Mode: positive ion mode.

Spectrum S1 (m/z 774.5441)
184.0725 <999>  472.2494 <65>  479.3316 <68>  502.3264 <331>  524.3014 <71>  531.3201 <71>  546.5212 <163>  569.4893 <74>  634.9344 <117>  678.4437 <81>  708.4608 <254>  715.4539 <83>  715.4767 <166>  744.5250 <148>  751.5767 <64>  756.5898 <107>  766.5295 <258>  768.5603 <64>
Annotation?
Tentative composition C45H77NO7P+. Observed at 6.1 min.
Peaks: m/z 184.0725 C5H15NO4P+; m/z 502.3264 C26H49NO6P+; m/z 531.3201 C31H48O5P+; m/z 546.5212 C36H68NO2+; m/z 569.4893 C38H65O3+

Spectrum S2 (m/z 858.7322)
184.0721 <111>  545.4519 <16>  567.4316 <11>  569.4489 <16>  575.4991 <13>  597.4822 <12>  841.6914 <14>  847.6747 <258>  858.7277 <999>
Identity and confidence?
Tentative composition C50H101NO7P+. Observed at 9.7 min.

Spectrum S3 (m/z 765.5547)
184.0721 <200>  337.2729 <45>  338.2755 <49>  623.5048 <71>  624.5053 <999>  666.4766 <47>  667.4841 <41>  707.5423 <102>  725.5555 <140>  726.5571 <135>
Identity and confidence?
Tentative composition C43H78N2O7P+. Observed at 6.0 min.

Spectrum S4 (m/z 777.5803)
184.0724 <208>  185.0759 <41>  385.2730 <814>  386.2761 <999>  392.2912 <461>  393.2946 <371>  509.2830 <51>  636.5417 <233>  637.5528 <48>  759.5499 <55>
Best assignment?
Tentative composition C46H82O7P+. This ion alone may not settle the call. Observed at 7.3 min.
Peaks: m/z 184.0724 C9H12O4+•; m/z 392.2912 C24H40O4+•

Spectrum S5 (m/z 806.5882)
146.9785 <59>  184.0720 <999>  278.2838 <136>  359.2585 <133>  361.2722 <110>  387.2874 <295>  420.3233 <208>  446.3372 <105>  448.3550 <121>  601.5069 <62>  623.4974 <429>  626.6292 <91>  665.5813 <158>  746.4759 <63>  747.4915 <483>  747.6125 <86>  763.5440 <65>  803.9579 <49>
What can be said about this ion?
Tentative composition C43H85NO10P+. Likely class: Glycerophospholipids. Observed at 8.0 min.
Peaks: m/z 184.0720 C5H15NO4P+; m/z 278.2838 C19H36N+; m/z 359.2585 C23H35O3+; m/z 361.2722 C23H37O3+; m/z 387.2874 C25H39O3+; m/z 446.3372 C24H49NO4P+; m/z 448.3550 C24H51NO4P+; m/z 601.5069 C35H69O7+; m/z 665.5813 C38H82O6P+ (loss of C5H3NO4); m/z 763.5440 C41H80O10P+ (loss of C2H5N)

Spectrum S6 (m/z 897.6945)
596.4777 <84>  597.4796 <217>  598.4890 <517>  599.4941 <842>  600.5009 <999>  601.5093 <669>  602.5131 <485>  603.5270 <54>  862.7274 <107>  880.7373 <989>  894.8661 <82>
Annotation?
Composition C57H94NaO6+; not identified further. This ion alone may not settle the call. Observed at 9.9 min.

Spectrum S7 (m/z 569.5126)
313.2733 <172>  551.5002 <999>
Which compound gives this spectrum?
Tentative composition C35H69O5+. Observed at 7.9 min.
Peaks: m/z 313.2733 C19H37O3+; m/z 551.5002 C35H67O4+ (loss of H2O)

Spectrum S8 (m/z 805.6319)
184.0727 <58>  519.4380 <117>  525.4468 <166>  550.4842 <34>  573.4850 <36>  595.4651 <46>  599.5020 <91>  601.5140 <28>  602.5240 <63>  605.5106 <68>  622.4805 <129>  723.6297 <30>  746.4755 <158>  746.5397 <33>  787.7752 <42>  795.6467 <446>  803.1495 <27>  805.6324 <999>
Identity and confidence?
Tentative composition C50H86NaO6+. This ion alone may not settle the call. Observed at 9.6 min.

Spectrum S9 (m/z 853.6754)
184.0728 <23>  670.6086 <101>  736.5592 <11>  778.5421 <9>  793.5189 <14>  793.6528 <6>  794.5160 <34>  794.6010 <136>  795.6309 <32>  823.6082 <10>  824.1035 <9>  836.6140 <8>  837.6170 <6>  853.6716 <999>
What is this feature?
Tentative composition C47H95N2NaO7P+. This spectrum alone may not be enough to confirm it. Observed at 7.6 min.
Peaks: m/z 736.5592 C41H80NNaO6P+ (loss of C6H15NO); m/z 793.6528 C45H91N2NaO5P+ (loss of C2H4O2); m/z 794.6010 C44H86NNaO7P+ (loss of C3H9N); m/z 795.6309 C44H89N2NaO6P+ (loss of C3H6O); m/z 853.6716 C47H95N2NaO7P+ (precursor)

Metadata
Preparation in this study: Serum lipid extraction.
Run details: method: LC-QTOF positive mode; run type: pooled QC
Project: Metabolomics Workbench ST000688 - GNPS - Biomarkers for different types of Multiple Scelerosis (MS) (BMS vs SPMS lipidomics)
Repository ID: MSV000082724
